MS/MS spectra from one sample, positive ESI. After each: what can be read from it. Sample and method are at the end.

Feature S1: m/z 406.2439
1) m_z: 406.244 h: 15 annotation: precursor
2) m_z: 389.237 h: 11
3) m_z: 388.281 h: 5
4) m_z: 388.233 h: 100 annotation: C19H34NO7+ (loss of H2O)
5) m_z: 311.134 h: 3
6) m_z: 153.091 h: 6 annotation: C9H13O2+
7) m_z: 79.054 h: 4
8) m_z: 67.054 h: 5 annotation: C5H7+
9) m_z: 59.952 h: 3
10) m_z: 58.066 h: 3
What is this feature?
Ion formula probably C19H36NO8+. This ion alone may not settle the call. Retention time: 1.5 min.

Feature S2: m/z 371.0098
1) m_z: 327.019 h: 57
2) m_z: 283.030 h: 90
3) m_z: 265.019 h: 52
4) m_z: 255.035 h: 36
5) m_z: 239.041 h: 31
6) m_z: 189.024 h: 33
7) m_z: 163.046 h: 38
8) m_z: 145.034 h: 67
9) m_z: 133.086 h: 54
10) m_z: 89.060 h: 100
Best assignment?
Small ions: 133.086 C6H13O3+, 89.060 C4H9O2+. No confident formula. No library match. Retention time: 0.4 min.

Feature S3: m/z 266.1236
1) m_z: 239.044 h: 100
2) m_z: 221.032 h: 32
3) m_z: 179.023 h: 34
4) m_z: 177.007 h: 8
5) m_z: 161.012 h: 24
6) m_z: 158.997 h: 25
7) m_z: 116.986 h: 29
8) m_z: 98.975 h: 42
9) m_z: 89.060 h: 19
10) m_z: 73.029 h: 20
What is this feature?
Small ions: 89.060 C4H9O2+, 73.029 C3H5O2+. No confident formula. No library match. Retention time: 1.7 min.

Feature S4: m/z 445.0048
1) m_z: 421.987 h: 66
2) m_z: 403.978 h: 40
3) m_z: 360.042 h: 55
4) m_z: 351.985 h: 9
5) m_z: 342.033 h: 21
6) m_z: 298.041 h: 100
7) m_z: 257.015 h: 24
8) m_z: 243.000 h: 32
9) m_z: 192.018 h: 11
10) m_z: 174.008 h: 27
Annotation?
No confident formula. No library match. Retention time: 1.5 min.

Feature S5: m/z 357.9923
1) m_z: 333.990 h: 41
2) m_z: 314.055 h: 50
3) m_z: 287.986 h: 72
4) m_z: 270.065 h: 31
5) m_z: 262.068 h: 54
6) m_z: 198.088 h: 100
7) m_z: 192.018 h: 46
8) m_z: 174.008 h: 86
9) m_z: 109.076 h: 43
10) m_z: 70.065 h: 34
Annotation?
Reads as metal adduct ion. Retention time: 0.6 min.

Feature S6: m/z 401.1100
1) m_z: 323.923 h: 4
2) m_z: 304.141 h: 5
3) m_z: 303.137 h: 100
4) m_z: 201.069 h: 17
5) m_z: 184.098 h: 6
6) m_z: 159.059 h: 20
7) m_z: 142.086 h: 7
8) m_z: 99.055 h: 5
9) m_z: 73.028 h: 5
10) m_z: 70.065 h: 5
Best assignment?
Ion formula probably C18H22KN2O6+. This ion alone may not settle the call. Retention time: 1.2 min.

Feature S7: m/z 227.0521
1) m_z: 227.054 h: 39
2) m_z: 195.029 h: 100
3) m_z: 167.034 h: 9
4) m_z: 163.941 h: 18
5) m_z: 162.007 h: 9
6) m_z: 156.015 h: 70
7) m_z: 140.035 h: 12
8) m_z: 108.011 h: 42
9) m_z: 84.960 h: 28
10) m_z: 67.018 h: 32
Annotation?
Small ions: 67.018 C4H3O+. No confident formula. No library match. Retention time: 1.7 min.

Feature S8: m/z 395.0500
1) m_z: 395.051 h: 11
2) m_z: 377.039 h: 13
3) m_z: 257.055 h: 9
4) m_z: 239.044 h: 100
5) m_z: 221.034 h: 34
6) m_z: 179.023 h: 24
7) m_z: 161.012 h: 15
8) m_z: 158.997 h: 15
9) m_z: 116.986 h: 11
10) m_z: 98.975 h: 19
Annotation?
Neutral losses: H2O to 377.039. Candidate ion formulas, none certain: C11H15N4O10S+ 0.25. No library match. Retention time: 0.4 min.

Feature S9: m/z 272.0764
1) m_z: 272.078 h: 10 annotation: precursor
2) m_z: 266.911 h: 9
3) m_z: 248.901 h: 17
4) m_z: 212.055 h: 31 annotation: C9H10NO5+ (loss of C2H4O2)
5) m_z: 192.911 h: 24
6) m_z: 168.066 h: 100 annotation: C8H10NO3+
7) m_z: 128.035 h: 14 annotation: C5H6NO3+
8) m_z: 100.039 h: 9 annotation: C4H6NO2+
9) m_z: 84.960 h: 28
10) m_z: 70.066 h: 26 annotation: C4H8N+
What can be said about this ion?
Ion formula probably C11H14NO7+. Retention time: 1.6 min.

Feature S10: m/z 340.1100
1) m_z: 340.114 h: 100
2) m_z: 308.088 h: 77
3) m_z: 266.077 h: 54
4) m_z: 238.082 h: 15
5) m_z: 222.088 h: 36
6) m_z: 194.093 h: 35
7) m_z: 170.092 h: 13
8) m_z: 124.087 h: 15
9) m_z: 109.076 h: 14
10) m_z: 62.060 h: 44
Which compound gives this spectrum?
Small ions: 170.092 C7H12N3O2+, 109.076 C6H9N2+, 62.060 C2H8NO+. No confident formula. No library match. Retention time: 0.5 min.

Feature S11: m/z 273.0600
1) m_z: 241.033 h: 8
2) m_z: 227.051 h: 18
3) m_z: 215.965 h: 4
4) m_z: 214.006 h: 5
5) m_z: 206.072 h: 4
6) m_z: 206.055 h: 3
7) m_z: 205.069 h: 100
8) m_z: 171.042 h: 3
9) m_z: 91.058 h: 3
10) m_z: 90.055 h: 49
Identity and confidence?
Ion formula probably C10H10N4NaO4+. This ion alone may not settle the call. Retention time: 0.3 min.

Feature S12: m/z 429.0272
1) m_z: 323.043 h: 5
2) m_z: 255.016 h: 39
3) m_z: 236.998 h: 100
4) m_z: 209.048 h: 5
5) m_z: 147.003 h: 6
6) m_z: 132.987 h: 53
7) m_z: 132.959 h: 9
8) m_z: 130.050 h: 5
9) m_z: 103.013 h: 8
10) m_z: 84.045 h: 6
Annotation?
Small ions: 130.050 C5H8NO3+, 84.045 C4H6NO+. No confident formula. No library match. Retention time: 0.4 min.

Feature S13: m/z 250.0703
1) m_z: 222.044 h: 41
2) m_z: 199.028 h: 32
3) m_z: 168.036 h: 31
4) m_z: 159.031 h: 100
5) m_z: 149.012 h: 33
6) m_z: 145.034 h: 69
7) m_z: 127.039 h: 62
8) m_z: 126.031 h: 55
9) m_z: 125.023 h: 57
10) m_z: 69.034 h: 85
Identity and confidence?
Small ions: 127.039 C6H7O3+, 125.023 C6H5O3+, 69.034 C4H5O+. No confident formula. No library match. Retention time: 0.5 min.

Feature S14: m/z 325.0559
1) m_z: 293.029 h: 11 annotation: C13H9O8+ (loss of CH4O)
2) m_z: 279.050 h: 9 annotation: C13H11O7+ (loss of CH2O2)
3) m_z: 278.992 h: 4
4) m_z: 251.055 h: 13 annotation: C12H11O6+ (loss of C2H2O3)
5) m_z: 247.023 h: 9 annotation: C12H7O6+ (loss of C2H6O3)
6) m_z: 206.020 h: 5
7) m_z: 205.068 h: 4
8) m_z: 205.013 h: 100
9) m_z: 193.050 h: 11 annotation: C10H9O4+
10) m_z: 87.044 h: 4
Annotation?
Likely formula C14H12O9 ([M+H]+, ion C14H13O9+). Retention time: 1.5 min.

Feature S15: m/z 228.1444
1) m_z: 181.951 h: 27
2) m_z: 163.941 h: 31
3) m_z: 128.951 h: 18
4) m_z: 127.076 h: 13 annotation: C7H11O2+
5) m_z: 116.071 h: 30 annotation: C5H10NO2+
6) m_z: 100.112 h: 100 annotation: C6H14N+
7) m_z: 86.097 h: 34 annotation: C5H12N+
8) m_z: 84.960 h: 25
9) m_z: 56.965 h: 32
10) m_z: 55.059 h: 11
What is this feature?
Ion formula probably C8H22NO6+. This ion alone may not settle the call. Retention time: 1.2 min.

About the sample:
Source given for the study: environmental samples
Instrument: Q Exactive
Preparation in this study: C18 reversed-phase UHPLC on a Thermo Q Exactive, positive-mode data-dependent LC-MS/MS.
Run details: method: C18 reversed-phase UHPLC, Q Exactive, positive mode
Project: EMP 500 Metabolomics
Accession: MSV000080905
